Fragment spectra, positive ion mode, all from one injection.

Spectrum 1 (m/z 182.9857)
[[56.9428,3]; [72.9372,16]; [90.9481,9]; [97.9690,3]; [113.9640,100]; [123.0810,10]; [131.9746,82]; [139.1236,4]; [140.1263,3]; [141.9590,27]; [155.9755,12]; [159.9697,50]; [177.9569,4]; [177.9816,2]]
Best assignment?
Likely inorganic or metal-containing ion. RT 744 s. CE 30.

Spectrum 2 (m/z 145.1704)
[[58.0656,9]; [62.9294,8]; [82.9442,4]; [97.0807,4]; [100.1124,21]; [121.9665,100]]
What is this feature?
Tentative composition C8H21N2+. Some main peaks are unassigned, so the spectrum may be mixed. The spectrum may be mixed. RT 743 s. CE 30.

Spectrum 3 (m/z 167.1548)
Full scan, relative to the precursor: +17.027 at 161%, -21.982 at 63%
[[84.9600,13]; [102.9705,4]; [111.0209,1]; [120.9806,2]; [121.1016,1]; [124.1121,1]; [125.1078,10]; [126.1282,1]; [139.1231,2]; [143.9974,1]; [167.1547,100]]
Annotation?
Composition C10H19N2+; not identified further. A better scan would help confirm this. RT 738 s. CE 30.

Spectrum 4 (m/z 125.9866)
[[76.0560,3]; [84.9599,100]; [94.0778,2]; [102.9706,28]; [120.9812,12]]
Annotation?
Reads as calcium adduct ion (CaC3H4NO2+). RT 739 s. CE 30.

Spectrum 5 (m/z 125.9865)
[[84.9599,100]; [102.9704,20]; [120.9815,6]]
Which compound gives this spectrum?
Reads as calcium adduct ion (CaC3H4NO2+). RT 742 s. CE 30.

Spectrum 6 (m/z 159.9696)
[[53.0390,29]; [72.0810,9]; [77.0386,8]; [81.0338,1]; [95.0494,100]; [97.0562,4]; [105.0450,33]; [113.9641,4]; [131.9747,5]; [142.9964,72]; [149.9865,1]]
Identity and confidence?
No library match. No confident formula. The spectrum may be mixed. RT 738 s. CE 30.

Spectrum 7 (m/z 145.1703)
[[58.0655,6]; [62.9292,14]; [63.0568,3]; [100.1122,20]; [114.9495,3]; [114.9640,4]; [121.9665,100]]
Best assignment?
Tentative composition C8H21N2+. Some main peaks are unassigned, so the spectrum may be mixed. The spectrum may be mixed. RT 740 s. CE 30.

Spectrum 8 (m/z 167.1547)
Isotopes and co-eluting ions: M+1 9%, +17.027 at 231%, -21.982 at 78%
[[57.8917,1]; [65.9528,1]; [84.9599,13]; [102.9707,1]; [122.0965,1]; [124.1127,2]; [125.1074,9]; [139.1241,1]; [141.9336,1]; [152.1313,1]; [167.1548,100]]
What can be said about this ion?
Composition C10H19N2+; not identified further. RT 741 s. CE 30.

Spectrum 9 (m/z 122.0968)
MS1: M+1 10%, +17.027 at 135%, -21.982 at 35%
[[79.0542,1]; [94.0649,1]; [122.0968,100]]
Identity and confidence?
Likely formula C8H11N ([M+H]+, ion C8H12N+). A better scan would help confirm this. RT 743 s. CE 30.
Possible structures for C8H11N [M+H]+ (probability): 5-Ethyl-2-methylpyridine, CCc1ccc(C)nc1: 33%; 4-ethylaniline, CCc1ccc(N)cc1: 12%; 2,4,6-Trimethylpyridine, Cc1cc(C)nc(C)c1: 7%; something else: 48%
Fragment ions: m/z 79.0542 C6H7+ (loss of C2H5N); m/z 94.0649 C6H8N+ (loss of C2H4); m/z 122.0968 C8H12N+ precursor

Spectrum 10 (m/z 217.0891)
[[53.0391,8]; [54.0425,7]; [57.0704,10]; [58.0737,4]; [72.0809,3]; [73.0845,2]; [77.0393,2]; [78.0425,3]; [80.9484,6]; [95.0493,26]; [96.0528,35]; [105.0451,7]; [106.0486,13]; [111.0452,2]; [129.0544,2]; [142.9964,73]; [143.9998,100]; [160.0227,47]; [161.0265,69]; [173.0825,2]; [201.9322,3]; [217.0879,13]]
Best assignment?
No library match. No confident formula. Neutral losses: C4H8 to 161.0265. By mass alone: 95.0493 C6H7O+, 57.0704 C4H9+, 53.0391 C4H5+. RT 742 s. CE 30.

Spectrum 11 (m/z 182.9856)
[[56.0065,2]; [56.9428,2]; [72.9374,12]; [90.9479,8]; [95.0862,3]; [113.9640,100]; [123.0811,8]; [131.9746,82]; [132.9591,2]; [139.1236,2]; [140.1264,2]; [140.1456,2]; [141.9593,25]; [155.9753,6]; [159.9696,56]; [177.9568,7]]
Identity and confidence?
Likely inorganic or metal-containing ion. RT 741 s. CE 30.

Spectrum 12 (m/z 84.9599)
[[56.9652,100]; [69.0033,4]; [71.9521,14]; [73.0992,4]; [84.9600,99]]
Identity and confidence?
Likely inorganic or metal-containing ion. A better scan would help confirm this. RT 744 s. CE 30.

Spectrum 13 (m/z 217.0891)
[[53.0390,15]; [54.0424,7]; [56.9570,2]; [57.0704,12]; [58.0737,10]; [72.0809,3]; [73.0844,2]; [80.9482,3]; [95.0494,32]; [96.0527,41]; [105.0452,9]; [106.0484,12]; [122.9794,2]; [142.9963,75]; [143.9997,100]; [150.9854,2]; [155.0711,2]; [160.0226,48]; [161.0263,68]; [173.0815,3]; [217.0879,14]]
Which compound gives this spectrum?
Reads as magnesium adduct ion (MgC4H16N3O4Na+). RT 739 s. CE 30.

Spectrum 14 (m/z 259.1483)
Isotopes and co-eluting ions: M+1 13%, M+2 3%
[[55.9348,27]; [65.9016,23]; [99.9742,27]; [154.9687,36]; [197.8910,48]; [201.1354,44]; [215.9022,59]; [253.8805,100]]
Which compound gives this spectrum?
Likely inorganic or metal-containing ion. A better scan would help confirm this. RT 739 s. CE 30.

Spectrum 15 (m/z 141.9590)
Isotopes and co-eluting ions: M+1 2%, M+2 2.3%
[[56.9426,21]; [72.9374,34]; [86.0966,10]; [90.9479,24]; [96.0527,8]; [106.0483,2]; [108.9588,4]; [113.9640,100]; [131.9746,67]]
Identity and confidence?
Likely inorganic or metal-containing ion. RT 739 s. CE 30.

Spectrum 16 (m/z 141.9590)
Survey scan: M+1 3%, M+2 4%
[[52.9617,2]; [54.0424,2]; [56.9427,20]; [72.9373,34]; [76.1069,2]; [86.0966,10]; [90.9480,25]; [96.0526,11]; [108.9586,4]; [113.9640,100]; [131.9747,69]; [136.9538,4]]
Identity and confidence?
Likely inorganic or metal-containing ion. RT 742 s. CE 30.

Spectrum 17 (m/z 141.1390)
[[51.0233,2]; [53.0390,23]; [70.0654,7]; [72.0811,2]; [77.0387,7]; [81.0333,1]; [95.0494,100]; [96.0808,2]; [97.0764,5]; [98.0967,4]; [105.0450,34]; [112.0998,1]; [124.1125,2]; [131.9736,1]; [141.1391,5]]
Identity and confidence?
Likely formula C8H16N2 ([M+H]+, ion C8H17N2+). Some main peaks are unassigned, so the spectrum may be mixed. The spectrum may be mixed. RT 744 s. CE 30.

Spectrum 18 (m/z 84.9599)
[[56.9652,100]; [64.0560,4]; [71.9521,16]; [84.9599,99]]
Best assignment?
Likely inorganic or metal-containing ion. A better scan would help confirm this. RT 740 s. CE 30.

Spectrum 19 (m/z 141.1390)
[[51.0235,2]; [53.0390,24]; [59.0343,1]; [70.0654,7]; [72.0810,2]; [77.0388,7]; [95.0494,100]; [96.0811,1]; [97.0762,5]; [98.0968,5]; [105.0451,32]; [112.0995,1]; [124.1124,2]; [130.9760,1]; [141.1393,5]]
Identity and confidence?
Likely formula C8H16N2 ([M+H]+, ion C8H17N2+). Some main peaks are unassigned, so the spectrum may be mixed. The spectrum may be mixed. RT 741 s. CE 30.

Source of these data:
Mass spectrometer: Thermo Q Exactive Plus Orbitrap
Sample metadata: method: HILIC, positive mode; run type: pooled QC; material: Jejunum
Study: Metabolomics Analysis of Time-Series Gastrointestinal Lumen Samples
